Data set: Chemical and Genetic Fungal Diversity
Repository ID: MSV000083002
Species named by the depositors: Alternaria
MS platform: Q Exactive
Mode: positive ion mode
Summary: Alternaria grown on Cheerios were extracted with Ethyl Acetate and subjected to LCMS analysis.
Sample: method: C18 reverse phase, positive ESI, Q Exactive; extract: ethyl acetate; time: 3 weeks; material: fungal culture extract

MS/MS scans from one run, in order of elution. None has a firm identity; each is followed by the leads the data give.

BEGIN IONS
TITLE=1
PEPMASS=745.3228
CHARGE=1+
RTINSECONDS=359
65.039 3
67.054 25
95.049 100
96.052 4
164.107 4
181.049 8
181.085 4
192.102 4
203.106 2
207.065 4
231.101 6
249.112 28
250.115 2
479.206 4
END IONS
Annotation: Likely formula C42H48O12 ([M+H]+, ion C42H49O12+).
Assigned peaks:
  67.054 C5H7+
  95.049 C6H7O+
  181.049 C9H9O4+
  231.101 C14H15O3+
  249.112 C14H17O4+
  479.206 C28H31O7+
Chance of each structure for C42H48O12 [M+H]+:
  CC=CC=CC(O)=C1C(=O)C2(C)C(=O)C(C)(O)C1C(C(=O)C1=C(O)C3(C)C4C(=C(O)C=CC=CC)C(O)=C(C)C(=O)C4(C)OC3(O)C(C)C1=O)C2C=CC (in silico) (0.12)
  CC=CC=CC(O)=C1C(=O)C2(C)C(=O)C(C)(O)C1C(C(=O)C1=C(O)C3(C)C(OC4(C)C(O)=C(C)C(=O)C(=C(O)C=CC=CC)C43)C(C)(O)C1=O)C2C=CC (in silico) (0.03)
  other (0.85)

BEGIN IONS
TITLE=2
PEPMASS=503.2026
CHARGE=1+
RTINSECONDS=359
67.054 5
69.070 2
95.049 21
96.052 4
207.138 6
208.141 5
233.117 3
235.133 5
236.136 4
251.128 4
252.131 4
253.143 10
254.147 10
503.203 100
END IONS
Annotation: Low-mass fragments fit 95.049 C6H7O+, 69.070 C5H9+, 67.054 C5H7+.

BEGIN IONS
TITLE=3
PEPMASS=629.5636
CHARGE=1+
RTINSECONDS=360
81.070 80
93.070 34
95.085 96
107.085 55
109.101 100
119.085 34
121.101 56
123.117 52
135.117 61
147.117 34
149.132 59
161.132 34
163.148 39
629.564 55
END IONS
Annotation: Candidate ion formulas, none certain: C45H73O+ 0.83. The first would be C45H72O as [M+H]+. Assuming C45H73O+: main product ions: 163.148 C12H19+, 161.132 C12H17+, 149.132 C11H17+, 147.117 C11H15+, 135.117 C10H15+, 123.117 C9H15+, 121.101 C9H13+, 119.085 C9H11+, 109.101 C8H13+, 107.085 C8H11+, 95.085 C7H11+, 93.070 C7H9+, 81.070 C6H9+.

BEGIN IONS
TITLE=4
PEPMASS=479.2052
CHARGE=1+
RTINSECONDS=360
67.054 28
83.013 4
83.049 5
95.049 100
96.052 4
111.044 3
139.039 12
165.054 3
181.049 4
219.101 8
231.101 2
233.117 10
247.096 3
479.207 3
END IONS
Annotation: Tentatively bisorbibutenolide, CC=CC=CC(=O)C1C(C2(C)OC(=O)C(C)=C2O)C2C(=C(O)C=CC=CC)C(=O)C1(C)C(=O)C2(C)O or a related isomer (C28H32O8, [M+H-H2O]+). Likely class: Organooxygen compounds.
Assigned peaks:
  67.054 C5H7+
  83.013 C4H3O2+
  83.049 C5H7O+
  95.049 C6H7O+
  139.039 C7H7O3+
  219.101 C13H15O3+
  233.117 C14H17O3+
  479.207 C28H31O7+ (precursor)
Chance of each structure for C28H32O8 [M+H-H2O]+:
  bisorbibutenolide, CC=CC=CC(=O)C1C(C2(C)OC(=O)C(C)=C2O)C2C(=C(O)C=CC=CC)C(=O)C1(C)C(=O)C2(C)O (0.46)
  other (0.54)

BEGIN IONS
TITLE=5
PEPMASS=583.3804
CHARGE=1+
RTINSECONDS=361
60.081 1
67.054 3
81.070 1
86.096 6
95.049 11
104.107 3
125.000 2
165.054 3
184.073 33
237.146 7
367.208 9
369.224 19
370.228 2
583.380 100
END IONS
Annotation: Low-mass fragments fit 104.107 C5H14NO+, 95.049 C6H7O+, 86.096 C5H12N+, 67.054 C5H7+.

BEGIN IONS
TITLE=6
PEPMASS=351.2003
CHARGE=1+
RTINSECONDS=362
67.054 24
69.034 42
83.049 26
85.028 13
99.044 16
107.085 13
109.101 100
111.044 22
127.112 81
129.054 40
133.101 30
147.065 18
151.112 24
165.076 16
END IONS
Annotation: Likely formula C16H30O8 ([M+H]+, ion C16H31O8+).
Assigned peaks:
  67.054 C5H7+
  69.034 C4H5O+
  83.049 C5H7O+
  85.028 C4H5O2+
  99.044 C5H7O2+
  107.085 C8H11+
  109.101 C8H13+
  111.044 C6H7O2+
  127.112 C8H15O+
  129.054 C6H9O3+
  133.101 C10H13+
  147.065 C6H11O4+
  151.112 C10H15O+
  165.076 C6H13O5+

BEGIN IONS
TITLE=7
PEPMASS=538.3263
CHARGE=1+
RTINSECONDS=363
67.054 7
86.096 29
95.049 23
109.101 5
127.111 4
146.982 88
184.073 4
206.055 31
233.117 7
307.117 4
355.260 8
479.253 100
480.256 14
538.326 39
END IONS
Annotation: Tentative composition C27H50NNaO6P+. Another ion of the same compound would help confirm this.
Assigned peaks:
  67.054 C5H7+
  86.096 C5H12N+
  95.049 C6H7O+
  109.101 C8H13+
  127.111 C8H15O+
  146.982 C2H5NaO4P+
  206.055 C5H14NNaO4P+
  233.117 C14H17O3+
  479.253 C24H41NaO6P+ (loss of C3H9N)
  538.326 C27H50NNaO6P+ (precursor)

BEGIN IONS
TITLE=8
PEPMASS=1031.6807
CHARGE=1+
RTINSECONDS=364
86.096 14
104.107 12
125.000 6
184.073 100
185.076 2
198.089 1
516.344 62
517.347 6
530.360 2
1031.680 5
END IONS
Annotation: The ion at 516.344 would be the monomer if this is a proton-bound dimer. Low-mass fragments fit 104.107 C5H14NO+, 86.096 C5H12N+.

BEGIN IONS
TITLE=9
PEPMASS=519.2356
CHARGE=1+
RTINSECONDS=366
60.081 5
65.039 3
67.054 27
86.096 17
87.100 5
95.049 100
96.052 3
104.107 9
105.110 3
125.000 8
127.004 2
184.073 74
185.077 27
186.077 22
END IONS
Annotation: Low-mass fragments fit 104.107 C5H14NO+, 95.049 C6H7O+, 86.096 C5H12N+, 67.054 C5H7+, 60.081 C3H10N+.

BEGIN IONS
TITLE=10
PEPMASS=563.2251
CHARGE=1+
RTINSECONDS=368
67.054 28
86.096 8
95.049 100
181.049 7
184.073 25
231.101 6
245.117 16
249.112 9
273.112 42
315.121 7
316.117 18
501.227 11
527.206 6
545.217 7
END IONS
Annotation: Candidate ion formulas, none certain: C31H32N4NaO5+ 0.08. Low-mass fragments fit 95.049 C6H7O+, 86.096 C5H12N+, 67.054 C5H7+.

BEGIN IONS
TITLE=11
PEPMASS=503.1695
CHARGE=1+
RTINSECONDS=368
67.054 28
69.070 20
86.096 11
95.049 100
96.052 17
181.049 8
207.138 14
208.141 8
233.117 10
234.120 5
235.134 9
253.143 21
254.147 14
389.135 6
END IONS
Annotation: Low-mass fragments fit 95.049 C6H7O+, 86.096 C5H12N+, 69.070 C5H9+, 67.054 C5H7+.

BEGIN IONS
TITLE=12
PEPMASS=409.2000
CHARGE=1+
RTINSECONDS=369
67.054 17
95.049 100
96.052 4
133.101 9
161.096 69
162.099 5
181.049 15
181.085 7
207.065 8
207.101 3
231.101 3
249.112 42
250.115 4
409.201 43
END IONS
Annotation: Tentative composition C25H29O5+. A better scan would help confirm this.
Assigned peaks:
  67.054 C5H7+
  95.049 C6H7O+
  133.101 C10H13+
  161.096 C11H13O+
  181.049 C9H9O4+
  181.085 C10H13O3+
  207.065 C11H11O4+
  249.112 C14H17O4+
  409.201 C25H29O5+ (precursor)

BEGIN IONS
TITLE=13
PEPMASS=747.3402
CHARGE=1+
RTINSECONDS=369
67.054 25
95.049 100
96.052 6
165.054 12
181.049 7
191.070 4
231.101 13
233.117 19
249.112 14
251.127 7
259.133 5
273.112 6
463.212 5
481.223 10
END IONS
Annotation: Low-mass fragments fit 95.049 C6H7O+, 67.054 C5H7+.

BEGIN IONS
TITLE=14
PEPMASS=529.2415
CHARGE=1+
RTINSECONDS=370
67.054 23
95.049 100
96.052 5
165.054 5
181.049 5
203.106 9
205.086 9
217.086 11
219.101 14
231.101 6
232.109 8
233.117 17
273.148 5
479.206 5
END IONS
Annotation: Likely formula C29H36O9 ([M+H]+, ion C29H37O9+).
Assigned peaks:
  67.054 C5H7+
  95.049 C6H7O+
  165.054 C9H9O3+
  181.049 C9H9O4+
  203.106 C13H15O2+
  205.086 C12H13O3+
  217.086 C13H13O3+
  219.101 C13H15O3+
  231.101 C14H15O3+
  233.117 C14H17O3+
  273.148 C17H21O3+
  479.206 C28H31O7+ (loss of CH6O2)

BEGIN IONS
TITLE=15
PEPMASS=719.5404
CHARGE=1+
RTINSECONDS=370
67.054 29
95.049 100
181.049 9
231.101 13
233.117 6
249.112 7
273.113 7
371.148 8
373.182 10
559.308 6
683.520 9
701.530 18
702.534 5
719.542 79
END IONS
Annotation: Tentative composition C39H77NO8P+. The selected precursor is its M+1 isotope peak.

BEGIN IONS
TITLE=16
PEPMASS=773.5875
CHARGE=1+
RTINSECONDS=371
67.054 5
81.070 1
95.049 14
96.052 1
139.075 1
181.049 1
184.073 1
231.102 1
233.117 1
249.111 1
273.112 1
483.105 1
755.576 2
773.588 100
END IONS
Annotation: Mass differences fit H2O to 755.576. Low-mass fragments fit 139.075 C8H11O2+, 95.049 C6H7O+, 81.070 C6H9+, 67.054 C5H7+.

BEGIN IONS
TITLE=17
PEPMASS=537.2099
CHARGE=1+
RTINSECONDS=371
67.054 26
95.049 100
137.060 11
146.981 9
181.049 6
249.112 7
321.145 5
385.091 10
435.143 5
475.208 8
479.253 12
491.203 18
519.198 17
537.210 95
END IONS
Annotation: Tentative composition C28H34NaO9+. Another ion of the same compound would help confirm this.
Assigned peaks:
  67.054 C5H7+
  95.049 C6H7O+
  137.060 C8H9O2+
  181.049 C9H9O4+
  249.112 C14H17O4+
  321.145 C19H22NaO3+
  385.091 C20H17O8+
  435.143 C25H23O7+
  475.208 C27H32NaO6+ (loss of CH2O3)
  491.203 C27H32NaO7+ (loss of CH2O2)
  519.198 C28H32NaO8+ (loss of H2O)
  537.210 C28H34NaO9+ (precursor)

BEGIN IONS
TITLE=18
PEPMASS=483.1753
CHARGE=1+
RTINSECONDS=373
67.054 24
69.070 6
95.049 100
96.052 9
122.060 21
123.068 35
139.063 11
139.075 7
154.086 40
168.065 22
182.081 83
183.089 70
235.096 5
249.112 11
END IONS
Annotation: Candidate ion formulas, none certain: C25H27N2O8+ 0.76. Assuming C25H27N2O8+: peaks explained: 249.112 C14H17O4+, 235.096 C13H15O4+, 182.081 C9H12NO3+, 168.065 C8H10NO3+, 154.086 C8H12NO2+, 139.075 C8H11O2+, 122.060 C7H8NO+, 95.049 C6H7O+, 69.070 C5H9+, 67.054 C5H7+.

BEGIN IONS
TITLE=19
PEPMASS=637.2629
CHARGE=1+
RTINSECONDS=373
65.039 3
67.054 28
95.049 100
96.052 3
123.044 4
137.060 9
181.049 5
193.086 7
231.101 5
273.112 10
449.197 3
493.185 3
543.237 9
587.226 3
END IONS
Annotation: Candidate ion formulas, none certain: C35H41O11+ 0.75. The first would be C35H40O11 as [M+H]+. Assuming C35H41O11+: assigned ions: 543.237 C33H35O7+, 273.112 C16H17O4+, 231.101 C14H15O3+, 193.086 C11H13O3+, 181.049 C9H9O4+, 137.060 C8H9O2+, 123.044 C7H7O2+, 95.049 C6H7O+, 67.054 C5H7+.

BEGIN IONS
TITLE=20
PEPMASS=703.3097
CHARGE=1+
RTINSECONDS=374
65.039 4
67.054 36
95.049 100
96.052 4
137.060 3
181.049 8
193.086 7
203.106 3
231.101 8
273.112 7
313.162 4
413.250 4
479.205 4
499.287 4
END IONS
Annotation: Low-mass fragments fit 95.049 C6H7O+, 67.054 C5H7+.

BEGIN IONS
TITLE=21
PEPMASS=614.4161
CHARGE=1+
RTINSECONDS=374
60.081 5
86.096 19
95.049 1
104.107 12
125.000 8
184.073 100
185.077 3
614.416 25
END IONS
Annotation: Low-mass fragments fit 104.107 C5H14NO+, 86.096 C5H12N+.

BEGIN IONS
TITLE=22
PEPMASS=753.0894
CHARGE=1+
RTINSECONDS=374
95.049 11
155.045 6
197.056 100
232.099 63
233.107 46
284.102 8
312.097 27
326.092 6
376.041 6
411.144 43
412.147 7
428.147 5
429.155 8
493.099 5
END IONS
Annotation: Low-mass fragments fit 155.045 C6H7N2O3+, 95.049 C6H7O+.

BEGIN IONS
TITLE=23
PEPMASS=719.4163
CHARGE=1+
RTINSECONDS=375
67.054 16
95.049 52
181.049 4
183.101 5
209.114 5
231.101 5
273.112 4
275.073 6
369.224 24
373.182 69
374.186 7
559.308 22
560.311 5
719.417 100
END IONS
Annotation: Low-mass fragments fit 95.049 C6H7O+, 67.054 C5H7+.

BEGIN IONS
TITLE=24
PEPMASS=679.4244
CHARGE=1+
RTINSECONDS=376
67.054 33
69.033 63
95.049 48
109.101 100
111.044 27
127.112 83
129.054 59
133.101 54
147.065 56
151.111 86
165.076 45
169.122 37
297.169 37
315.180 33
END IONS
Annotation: Candidate ion formulas, none certain: C34H63O13+ 0.68. The first would be C34H62O13 as [M+H]+. Assuming C34H63O13+: fragments: 315.180 C16H27O6+, 297.169 C16H25O5+, 169.122 C10H17O2+, 165.076 C6H13O5+, 151.111 C10H15O+, 147.065 C6H11O4+, 133.101 C10H13+, 129.054 C6H9O3+, 127.112 C8H15O+, 111.044 C6H7O2+, 109.101 C8H13+, 95.049 C6H7O+, 69.033 C4H5O+, 67.054 C5H7+.

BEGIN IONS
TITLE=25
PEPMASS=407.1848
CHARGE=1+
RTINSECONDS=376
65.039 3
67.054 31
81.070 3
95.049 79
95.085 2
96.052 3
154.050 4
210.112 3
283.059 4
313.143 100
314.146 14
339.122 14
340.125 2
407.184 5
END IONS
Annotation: Tentative composition C25H27O5+.
Assigned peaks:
  67.054 C5H7+
  95.049 C6H7O+
  313.143 C19H21O4+ (loss of C6H6O)
  339.122 C20H19O5+ (loss of C5H8)
  407.184 C25H27O5+ (precursor)

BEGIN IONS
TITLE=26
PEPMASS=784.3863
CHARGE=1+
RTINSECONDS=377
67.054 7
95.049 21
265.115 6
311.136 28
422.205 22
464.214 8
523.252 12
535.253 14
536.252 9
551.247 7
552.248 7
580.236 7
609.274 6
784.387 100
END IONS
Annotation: Low-mass fragments fit 95.049 C6H7O+, 67.054 C5H7+.

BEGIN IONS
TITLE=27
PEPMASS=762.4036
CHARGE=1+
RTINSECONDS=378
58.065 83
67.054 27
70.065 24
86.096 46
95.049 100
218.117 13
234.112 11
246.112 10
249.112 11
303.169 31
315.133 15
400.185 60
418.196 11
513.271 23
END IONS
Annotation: Low-mass fragments fit 95.049 C6H7O+, 86.096 C5H12N+, 70.065 C4H8N+, 67.054 C5H7+, 58.065 C3H8N+. Possible markers: 70.065 (proline immonium).

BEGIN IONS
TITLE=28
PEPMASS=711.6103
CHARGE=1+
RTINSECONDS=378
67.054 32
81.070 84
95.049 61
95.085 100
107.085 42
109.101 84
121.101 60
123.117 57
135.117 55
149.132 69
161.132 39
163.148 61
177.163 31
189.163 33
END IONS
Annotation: Candidate ion formulas, none certain: C43H83O7+ 0.43. Low-mass fragments fit 163.148 C12H19+, 161.132 C12H17+, 149.132 C11H17+, 135.117 C10H15+, 123.117 C9H15+, 121.101 C9H13+, 109.101 C8H13+, 107.085 C8H11+, 95.085 C7H11+, 95.049 C6H7O+, 81.070 C6H9+, 67.054 C5H7+.

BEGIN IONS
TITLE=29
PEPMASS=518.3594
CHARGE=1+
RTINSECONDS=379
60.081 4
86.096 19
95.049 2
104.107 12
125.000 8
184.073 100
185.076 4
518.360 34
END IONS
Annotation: Tentatively the lipid LPC O-19:3 (C27H52NO6P, [M+H]+).
Assigned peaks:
  60.081 C3H10N+
  86.096 C5H12N+
  104.107 C5H14NO+
  125.000 C2H6O4P+
  184.073 C5H15NO4P+
  518.360 C27H53NO6P+ (precursor)
